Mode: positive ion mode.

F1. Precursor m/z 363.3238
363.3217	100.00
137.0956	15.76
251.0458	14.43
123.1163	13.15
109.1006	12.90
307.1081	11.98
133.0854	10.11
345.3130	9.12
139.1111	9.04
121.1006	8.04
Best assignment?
Neutral losses: H2O to 345.3130. Low-mass fragments fit 139.1111 C9H15O+, 137.0956 C9H13O+, 133.0854 C6H13O3+, 123.1163 C9H15+, 121.1006 C9H13+, 109.1006 C8H13+. Often a marker: 133.0854 (polyethylene glycol unit); isomers are possible. Elutes at 17.0 min.

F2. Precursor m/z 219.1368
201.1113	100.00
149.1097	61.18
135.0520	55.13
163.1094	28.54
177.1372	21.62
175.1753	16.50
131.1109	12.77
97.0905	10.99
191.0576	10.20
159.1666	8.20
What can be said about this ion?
The ion is C14H19O2+. This scan alone may not settle the call. Some main peaks are unassigned, so the spectrum may be mixed. Elutes at 17.2 min.

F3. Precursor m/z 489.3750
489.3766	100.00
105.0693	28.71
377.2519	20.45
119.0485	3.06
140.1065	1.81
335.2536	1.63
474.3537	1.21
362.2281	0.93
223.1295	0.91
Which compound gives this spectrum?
Low-mass fragments fit 140.1065 C8H14NO+, 105.0693 C8H9+. Elutes at 16.9 min.

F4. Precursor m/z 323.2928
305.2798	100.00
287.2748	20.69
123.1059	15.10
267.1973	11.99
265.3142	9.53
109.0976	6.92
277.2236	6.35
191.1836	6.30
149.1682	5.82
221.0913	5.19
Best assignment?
Tentative composition C21H39O2+. Elutes at 17.7 min.

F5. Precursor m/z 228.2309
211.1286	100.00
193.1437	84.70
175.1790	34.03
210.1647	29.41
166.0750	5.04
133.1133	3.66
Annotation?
The ion is C14H30NO+. This scan alone may not settle the call. Some main peaks are unassigned, so the spectrum may be mixed. Elutes at 17.4 min.

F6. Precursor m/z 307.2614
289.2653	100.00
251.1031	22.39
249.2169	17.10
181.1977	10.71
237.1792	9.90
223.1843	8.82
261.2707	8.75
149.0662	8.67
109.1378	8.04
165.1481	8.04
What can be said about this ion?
The ion is C20H35O2+. This scan alone may not settle the call. Some main peaks are unassigned, so the spectrum may be mixed. Elutes at 17.0 min.

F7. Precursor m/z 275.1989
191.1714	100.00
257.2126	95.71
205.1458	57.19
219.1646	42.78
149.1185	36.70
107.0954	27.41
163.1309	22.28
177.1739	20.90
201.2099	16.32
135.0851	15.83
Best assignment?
The ion is C18H27O2+. This scan alone may not settle the call. Some main peaks are unassigned, so the spectrum may be mixed. Elutes at 17.6 min.

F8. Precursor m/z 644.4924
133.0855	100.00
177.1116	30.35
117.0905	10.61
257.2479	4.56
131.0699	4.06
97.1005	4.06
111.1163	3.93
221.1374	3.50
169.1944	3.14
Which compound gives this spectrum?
[M+NH4]+ of C32H66O11; a weak lead is CCCCCCCCCCCCOCCOCCOCCOCCOCCOCCOCCOCCOCCOCCO or something close to it. Class: Organooxygen compounds. Elutes at 17.9 min.
Ranked candidates for C32H66O11 [M+NH4]+: CCCCCCCCCCCCOCCOCCOCCOCCOCCOCCOCCOCCOCCOCCO: 70%; not listed: 30%
Fragment ions: 97.1005 C7H13+; 117.0905 C6H13O2+; 131.0699 C6H11O3+; 133.0855 C6H13O3+; 177.1116 C8H17O4+

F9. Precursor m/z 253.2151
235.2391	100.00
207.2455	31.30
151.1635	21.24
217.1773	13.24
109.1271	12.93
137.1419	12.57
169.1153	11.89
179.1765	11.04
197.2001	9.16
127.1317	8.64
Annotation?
The ion is C16H29O2+. This scan alone may not settle the call. Some main peaks are unassigned, so the spectrum may be mixed. Elutes at 16.9 min.

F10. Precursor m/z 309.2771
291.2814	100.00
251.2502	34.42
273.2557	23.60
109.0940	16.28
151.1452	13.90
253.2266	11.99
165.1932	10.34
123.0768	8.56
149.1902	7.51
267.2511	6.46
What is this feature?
Tentative composition C20H37O2+. Some main peaks are unassigned, so the spectrum may be mixed. Elutes at 18.0 min.

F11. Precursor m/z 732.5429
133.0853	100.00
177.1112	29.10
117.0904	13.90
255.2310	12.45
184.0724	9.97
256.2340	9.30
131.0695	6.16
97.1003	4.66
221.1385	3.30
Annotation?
[M+NH4]+ of C36H74O13; a weak lead is CCCCCCCCCCCCOCCOCCOCCOCCOCCOCCOCCOCCOCCOCCOCCOCCO or something close to it. Class: Organooxygen compounds. Elutes at 17.5 min.
Ranked candidates for C36H74O13 [M+NH4]+: CCCCCCCCCCCCOCCOCCOCCOCCOCCOCCOCCOCCOCCOCCOCCOCCO: 55%; not listed: 45%
Fragment ions: 97.1003 C7H13+; 117.0904 C6H13O2+; 131.0695 C6H11O3+; 133.0853 C6H13O3+; 177.1112 C8H17O4+; 255.2310 C16H31O2+

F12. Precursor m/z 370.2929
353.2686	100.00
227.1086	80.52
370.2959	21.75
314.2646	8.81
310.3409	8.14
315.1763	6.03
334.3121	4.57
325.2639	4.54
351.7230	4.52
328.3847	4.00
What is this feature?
Tentative composition C21H40NO4+. This scan alone may not settle the call. Elutes at 17.4 min.
Fragment ions: 353.2686 C21H37O4+ (NH3 lost); 370.2959 C21H40NO4+ precursor

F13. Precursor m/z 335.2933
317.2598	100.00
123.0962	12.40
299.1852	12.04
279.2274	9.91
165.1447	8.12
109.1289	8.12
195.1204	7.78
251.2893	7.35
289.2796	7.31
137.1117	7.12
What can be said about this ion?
The ion is C22H39O2+. This scan alone may not settle the call. Some main peaks are unassigned, so the spectrum may be mixed. Elutes at 17.4 min.

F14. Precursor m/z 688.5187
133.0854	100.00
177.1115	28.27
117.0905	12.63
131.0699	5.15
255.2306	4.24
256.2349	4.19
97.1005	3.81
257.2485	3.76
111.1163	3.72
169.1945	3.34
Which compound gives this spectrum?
[M+NH4]+ of C34H70O12; a weak lead is CCCCCCCCCCCCOCCOCCOCCOCCOCCOCCOCCOCCOCCOCCOCCO or something close to it. Class: Organooxygen compounds. Elutes at 17.7 min.
Ranked candidates for C34H70O12 [M+NH4]+: CCCCCCCCCCCCOCCOCCOCCOCCOCCOCCOCCOCCOCCOCCOCCO: 69%; not listed: 31%
Fragment ions: 117.0905 C6H13O2+; 131.0699 C6H11O3+; 133.0854 C6H13O3+; 177.1115 C8H17O4+; 255.2306 C16H31O2+

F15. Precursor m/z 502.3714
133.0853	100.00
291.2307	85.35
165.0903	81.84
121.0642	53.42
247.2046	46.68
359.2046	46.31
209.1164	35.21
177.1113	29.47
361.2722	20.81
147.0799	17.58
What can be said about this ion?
[M+NH4]+ of C27H48O7; a weak lead is CCCCCCCCCc1ccc(OCCOCCOCCOCCOCCOCCO)cc1 or something close to it. Class: Benzene and substituted derivatives. Elutes at 17.3 min.
Ranked candidates for C27H48O7 [M+NH4]+: CCCCCCCCCc1ccc(OCCOCCOCCOCCOCCOCCO)cc1: 37%; CCCCCCC(C)(C)c1ccc(OCCOCCOCCOCCOCCOCCO)cc1: 29%; CCC(C)CCC(CC)c1ccc(OCCOCCOCCOCCOCCOCCO)cc1: 4%; not listed: 30%
Fragment ions: 121.0642 C8H9O+; 147.0799 C10H11O+; 165.0903 C10H13O2+; 209.1164 C12H17O3+; 247.2046 C17H27O+; 359.2046 C18H31O7+

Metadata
Species: Homo sapiens
Mass spectrometer: LTQ Orbitrap Velos
Treatment: mock infection
Time: 48 h
Method: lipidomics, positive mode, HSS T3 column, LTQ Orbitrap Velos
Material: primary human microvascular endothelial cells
Extract: MPLEx chloroform phase (lipids)
Dataset: Primary human microvascular endothelial cells lipidome response to an icMERS (GNPS)
